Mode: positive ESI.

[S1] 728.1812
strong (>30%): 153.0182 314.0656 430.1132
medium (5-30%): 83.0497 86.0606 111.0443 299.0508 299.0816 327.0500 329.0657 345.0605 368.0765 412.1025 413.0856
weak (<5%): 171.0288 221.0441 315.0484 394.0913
Ion formula probably C34H34NO17+. Estimated probability 0.73. Retention time: 240 s.
Peak formulas, by exact mass: 83.0497 C5H7O+; 86.0606 C4H8NO+; 111.0443 C6H7O2+; 314.0656 C16H12NO6+; 327.0500 C17H11O7+; 329.0657 C17H13O7+; 345.0605 C17H13O8+; 368.0765 C19H14NO7+; 412.1025 C21H18NO8+; 430.1132 C21H20NO9+

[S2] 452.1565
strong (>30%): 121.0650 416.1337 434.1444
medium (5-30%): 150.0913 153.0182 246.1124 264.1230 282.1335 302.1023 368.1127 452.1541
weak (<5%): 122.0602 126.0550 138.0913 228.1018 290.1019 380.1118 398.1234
Likely formula C21H25NO10 ([M+H]+, ion C21H26NO10+). A better scan would help confirm this. Estimated probability 0.83. Retention time: 116 s.
Peak formulas, by exact mass: 121.0650 C8H9O+; 150.0913 C9H12NO+; 246.1124 C14H16NO3+; 264.1230 C14H18NO4+ loss of C7H8O6; 282.1335 C14H20NO5+ loss of C7H6O5; 302.1023 C16H16NO5+ loss of C5H10O5; 368.1127 C20H18NO6+ loss of CH8O4; 398.1234 C21H20NO7+ loss of 3 H2O; 416.1337 C21H22NO8+ loss of 2 H2O; 434.1444 C21H24NO9+ loss of H2O; 452.1541 C21H26NO10+ (precursor)
Structure candidates for C21H25NO10 [M+H]+, most likely first: Cc1ncc(COC2OC(COC(=O)c3ccc(O)cc3)C(O)C(O)C2O)c(CO)c1O (in silico) (11%); none of these (89%)

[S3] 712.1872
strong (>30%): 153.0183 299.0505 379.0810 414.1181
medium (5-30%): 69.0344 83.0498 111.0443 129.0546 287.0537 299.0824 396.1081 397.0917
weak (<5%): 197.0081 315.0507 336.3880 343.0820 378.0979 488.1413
Ion formula probably C34H34NO16+. Another ion of the same compound would help confirm this. Estimated probability 0.79. Retention time: 117 s.
Peak formulas, by exact mass: 69.0344 C4H5O+; 83.0498 C5H7O+; 111.0443 C6H7O2+; 129.0546 C6H9O3+; 197.0081 C8H5O6+; 378.0979 C21H16NO6+; 379.0810 C21H15O7+; 396.1081 C21H18NO7+; 397.0917 C21H17O8+; 414.1181 C21H20NO8+

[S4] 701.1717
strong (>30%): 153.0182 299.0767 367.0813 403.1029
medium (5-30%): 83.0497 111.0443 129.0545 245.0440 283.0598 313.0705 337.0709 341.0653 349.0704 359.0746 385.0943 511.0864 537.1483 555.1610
Ion formula probably C33H33O17+. Estimated probability 0.57. Retention time: 281 s.
Peak formulas, by exact mass: 83.0497 C5H7O+; 111.0443 C6H7O2+; 129.0545 C6H9O3+; 299.0767 C13H15O8+; 313.0705 C17H13O6+; 337.0709 C19H13O6+; 341.0653 C18H13O7+; 349.0704 C20H13O6+; 367.0813 C20H15O7+; 385.0943 C20H17O8+; 403.1029 C20H19O9+

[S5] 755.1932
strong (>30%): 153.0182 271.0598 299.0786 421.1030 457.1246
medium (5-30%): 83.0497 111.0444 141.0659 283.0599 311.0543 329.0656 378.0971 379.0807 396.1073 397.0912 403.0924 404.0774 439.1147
Ion formula probably C35H35N2O17+. Estimated probability 0.70. Retention time: 284 s.
Peak formulas, by exact mass: 83.0497 C5H7O+; 111.0444 C6H7O2+; 141.0659 C6H9N2O2+; 283.0599 C16H11O5+; 299.0786 C16H13NO5+•; 329.0656 C17H13O7+; 378.0971 C21H16NO6+; 396.1073 C18H20O10+•; 403.0924 C22H15N2O6+; 404.0774 C22H14NO7+; 421.1030 C22H17N2O7+; 439.1147 C22H19N2O8+; 457.1246 C22H21N2O9+

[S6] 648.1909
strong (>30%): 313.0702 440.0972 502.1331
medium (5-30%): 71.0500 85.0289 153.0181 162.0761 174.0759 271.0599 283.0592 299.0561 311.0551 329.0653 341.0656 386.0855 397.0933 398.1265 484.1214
Ion formula probably C30H34NO15+. Estimated probability 0.63. Retention time: 272 s.
Peak formulas, by exact mass: 71.0500 C4H7O+; 85.0289 C4H5O2+; 162.0761 C6H12NO4+; 174.0759 C7H12NO4+; 271.0599 C15H11O5+; 299.0561 C16H11O6+; 311.0551 C17H11O6+; 329.0653 C17H13O7+; 341.0656 C18H13O7+; 386.0855 C16H18O11+•; 397.0933 C21H17O8+; 398.1265 C21H20NO7+; 440.0972 C19H20O12+•; 484.1214 C21H24O13+•; 502.1331 C21H26O14+•

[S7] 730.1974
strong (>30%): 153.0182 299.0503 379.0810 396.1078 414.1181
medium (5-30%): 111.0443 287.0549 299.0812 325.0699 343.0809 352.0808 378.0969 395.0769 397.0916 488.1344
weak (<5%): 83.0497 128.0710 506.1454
Ion formula probably C34H36NO17+. Estimated probability 0.82. Retention time: 228 s.
Peak formulas, by exact mass: 83.0497 C5H7O+; 111.0443 C6H7O2+; 128.0710 C6H10NO2+; 287.0549 C15H11O6+; 378.0969 C21H16NO6+; 379.0810 C21H15O7+; 395.0769 C21H15O8+; 396.1078 C21H18NO7+; 397.0916 C21H17O8+; 414.1181 C21H20NO8+; 488.1344 C27H22NO8+; 506.1454 C27H24NO9+

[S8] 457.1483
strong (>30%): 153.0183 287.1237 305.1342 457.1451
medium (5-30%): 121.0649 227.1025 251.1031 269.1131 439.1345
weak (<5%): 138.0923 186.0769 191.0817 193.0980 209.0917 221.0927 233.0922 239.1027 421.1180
Ranked ion formulas (unconfirmed): C16H29N2O11S+ (score 0.17, explains 85%); C18H26N4O8P+ (score 0.09, explains 87%). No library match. Retention time: 115 s.

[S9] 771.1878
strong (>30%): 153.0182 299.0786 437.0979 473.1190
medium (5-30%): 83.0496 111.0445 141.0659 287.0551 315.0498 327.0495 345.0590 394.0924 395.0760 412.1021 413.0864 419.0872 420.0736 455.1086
By mass alone: 141.0659 C6H9N2O2+, 111.0445 C6H7O2+, 83.0496 C5H7O+. No formula scored well. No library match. Retention time: 282 s.

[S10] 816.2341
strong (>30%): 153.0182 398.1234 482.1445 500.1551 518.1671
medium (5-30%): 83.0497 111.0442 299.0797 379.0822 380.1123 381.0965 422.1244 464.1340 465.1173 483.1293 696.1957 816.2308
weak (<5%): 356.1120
By mass alone: 111.0442 C6H7O2+, 83.0497 C5H7O+. No formula scored well. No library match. Retention time: 246 s.

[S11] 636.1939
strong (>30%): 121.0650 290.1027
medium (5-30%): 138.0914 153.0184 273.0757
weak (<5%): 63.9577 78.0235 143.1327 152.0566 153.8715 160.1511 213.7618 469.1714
By mass alone: 121.0650 C8H9O+. Ranked ion formulas (unconfirmed): C29H34NO15+ (score 0.30, explains 76%); C33H31N3NaO9+ (score 0.15, explains 80%). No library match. Retention time: 116 s.

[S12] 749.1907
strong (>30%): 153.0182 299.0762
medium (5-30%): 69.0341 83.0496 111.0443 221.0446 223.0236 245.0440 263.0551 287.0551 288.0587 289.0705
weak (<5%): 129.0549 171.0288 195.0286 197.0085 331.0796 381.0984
Ion formula probably C34H37O19+. Estimated probability 0.79. Retention time: 275 s.
Peak formulas, by exact mass: 69.0341 C4H5O+; 83.0496 C5H7O+; 111.0443 C6H7O2+; 129.0549 C6H9O3+; 195.0286 C9H7O5+; 221.0446 C11H9O5+; 223.0236 C10H7O6+; 263.0551 C13H11O6+; 287.0551 C15H11O6+; 289.0705 C15H13O6+; 299.0762 C13H15O8+

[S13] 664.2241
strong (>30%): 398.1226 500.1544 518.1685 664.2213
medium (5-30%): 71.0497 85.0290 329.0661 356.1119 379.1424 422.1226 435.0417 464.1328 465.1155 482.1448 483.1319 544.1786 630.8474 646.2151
Mass differences fit C6H10O4 to 518.1685. Ranked ion formulas (unconfirmed): C31H38NO15+ (score 0.79, explains 85%). If C31H38NO15+: assigned ions: 646.2151 C31H36NO14+, 518.1685 C25H28NO11+, 483.1319 C25H23O10+, 482.1448 C25H24NO9+, 435.0417 C15H15O15+, 329.0661 C17H13O7+, 85.0290 C4H5O2+, 71.0497 C4H7O+. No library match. Retention time: 238 s.

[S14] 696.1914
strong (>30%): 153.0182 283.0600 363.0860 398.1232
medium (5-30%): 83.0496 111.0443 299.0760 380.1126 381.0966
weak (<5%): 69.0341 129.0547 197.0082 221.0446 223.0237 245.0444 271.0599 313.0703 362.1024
Ion formula probably C34H34NO15+. Estimated probability 0.66. Retention time: 252 s.
Peak formulas, by exact mass: 69.0341 C4H5O+; 83.0496 C5H7O+; 111.0443 C6H7O2+; 129.0547 C6H9O3+; 197.0082 C8H5O6+; 221.0446 C11H9O5+; 245.0444 C13H9O5+; 283.0600 C16H11O5+; 299.0760 C13H15O8+; 363.0860 C21H15O6+; 380.1126 C21H18NO6+; 381.0966 C21H17O7+; 398.1232 C21H20NO7+

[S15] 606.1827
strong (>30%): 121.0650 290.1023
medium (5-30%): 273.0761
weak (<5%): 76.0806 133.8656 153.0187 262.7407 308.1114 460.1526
By mass alone: 121.0650 C8H9O+. Ranked ion formulas (unconfirmed): C28H32NO14+ (score 0.42, explains 86%). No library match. Retention time: 122 s.

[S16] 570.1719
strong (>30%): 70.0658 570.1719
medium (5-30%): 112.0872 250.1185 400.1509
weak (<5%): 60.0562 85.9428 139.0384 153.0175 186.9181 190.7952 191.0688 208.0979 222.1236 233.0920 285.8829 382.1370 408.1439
By mass alone: 112.0872 C5H10N3+, 70.0658 C4H8N+. Commonly read as 70.0658 (proline immonium), though other structures fit. Ranked ion formulas (unconfirmed): C27H28N3O11+ (score 0.17, explains 86%); C28H32N3O6S2+ (score 0.09, explains 86%). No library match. Retention time: 226 s.

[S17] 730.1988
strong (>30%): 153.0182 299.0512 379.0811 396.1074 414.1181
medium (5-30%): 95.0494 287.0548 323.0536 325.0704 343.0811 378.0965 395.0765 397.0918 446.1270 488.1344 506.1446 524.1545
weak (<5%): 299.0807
Ion formula probably C34H36NO17+. Estimated probability 0.82. Retention time: 116 s.
Peak formulas, by exact mass: 95.0494 C6H7O+; 287.0548 C15H11O6+; 325.0704 C18H13O6+; 343.0811 C18H15O7+; 379.0811 C21H15O7+; 395.0765 C21H15O8+; 396.1074 C18H20O10+•; 397.0918 C21H17O8+; 414.1181 C21H20NO8+; 446.1270 C25H20NO7+; 488.1344 C27H22NO8+; 506.1446 C27H24NO9+

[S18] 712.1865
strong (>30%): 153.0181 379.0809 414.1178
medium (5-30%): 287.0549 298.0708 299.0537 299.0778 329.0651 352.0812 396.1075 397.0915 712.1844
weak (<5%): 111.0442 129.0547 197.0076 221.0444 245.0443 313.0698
Ion formula probably C34H34NO16+. Another ion of the same compound would help confirm this. Estimated probability 0.81. Retention time: 245 s.
Peak formulas, by exact mass: 111.0442 C6H7O2+; 287.0549 C15H11O6+; 298.0708 C16H12NO5+; 299.0778 C13H15O8+; 379.0809 C21H15O7+; 396.1075 C21H18NO7+; 397.0915 C21H17O8+; 414.1178 C18H22O11+•; 712.1844 C34H34NO16+ (precursor)

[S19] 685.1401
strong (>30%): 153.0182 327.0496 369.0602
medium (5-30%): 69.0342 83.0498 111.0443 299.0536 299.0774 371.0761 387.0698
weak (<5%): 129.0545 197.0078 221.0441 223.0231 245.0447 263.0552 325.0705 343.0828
Ion formula probably C32H29O17+. Estimated probability 0.59. Retention time: 287 s.
Peak formulas, by exact mass: 69.0342 C4H5O+; 83.0498 C5H7O+; 111.0443 C6H7O2+; 197.0078 C8H5O6+; 299.0774 C13H15O8+; 369.0602 C19H13O8+; 371.0761 C19H15O8+

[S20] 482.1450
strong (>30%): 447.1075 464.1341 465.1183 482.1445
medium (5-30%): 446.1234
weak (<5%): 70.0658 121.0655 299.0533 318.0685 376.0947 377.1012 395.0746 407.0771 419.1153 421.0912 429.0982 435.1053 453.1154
Likely iron adduct ion: FeC18H34O11+. Estimated probability 0.55. Retention time: 278 s.

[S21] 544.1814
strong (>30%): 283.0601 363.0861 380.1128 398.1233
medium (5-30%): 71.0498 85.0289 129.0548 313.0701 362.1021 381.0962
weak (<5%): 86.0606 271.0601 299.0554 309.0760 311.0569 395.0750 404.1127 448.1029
Ion formula probably C27H30NO11+. Estimated probability 0.77. Retention time: 270 s.
Peak formulas, by exact mass: 71.0498 C4H7O+; 85.0289 C4H5O2+; 129.0548 C6H9O3+; 271.0601 C15H11O5+; 283.0601 C16H11O5+; 309.0760 C18H13O5+; 362.1021 C21H16NO5+ loss of C6H14O6; 363.0861 C21H15O6+ loss of C6H15NO5; 380.1128 C21H18NO6+ loss of C6H12O5; 398.1233 C21H20NO7+ loss of C6H10O4

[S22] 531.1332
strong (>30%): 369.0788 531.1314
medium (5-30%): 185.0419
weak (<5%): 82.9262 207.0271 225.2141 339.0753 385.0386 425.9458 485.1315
Likely formula C20H28O15 ([M+Na]+, ion C20H28NaO15+). Retention time: 123 s.

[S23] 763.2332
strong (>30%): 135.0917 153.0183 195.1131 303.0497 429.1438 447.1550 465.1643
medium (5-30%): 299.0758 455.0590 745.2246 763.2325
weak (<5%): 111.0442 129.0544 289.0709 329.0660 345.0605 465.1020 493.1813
Mass differences fit H2O to 745.2246. By mass alone: 135.0917 C8H11N2+. No formula scored well. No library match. Retention time: 273 s.

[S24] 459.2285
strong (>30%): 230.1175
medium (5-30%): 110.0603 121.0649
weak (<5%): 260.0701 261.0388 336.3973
The ion at 230.1175 would be the monomer if this is a proton-bound dimer. By mass alone: 110.0603 C6H8NO+. Ranked ion formulas (unconfirmed): C28H31N2O4+ (score 0.10, explains 83%). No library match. Retention time: 217 s.

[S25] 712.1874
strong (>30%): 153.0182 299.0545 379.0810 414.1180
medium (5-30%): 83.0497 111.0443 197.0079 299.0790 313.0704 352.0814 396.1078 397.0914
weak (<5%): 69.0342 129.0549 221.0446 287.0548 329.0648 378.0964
By mass alone: 111.0443 C6H7O2+, 83.0497 C5H7O+. No formula scored well. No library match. Retention time: 282 s.

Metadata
Organism or sample type: Mimosa
Acquired on: Orbitrap Fusion
Setting: botanical garden, adult live plants
Project: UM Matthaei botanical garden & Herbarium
Keywords: Plant peptides
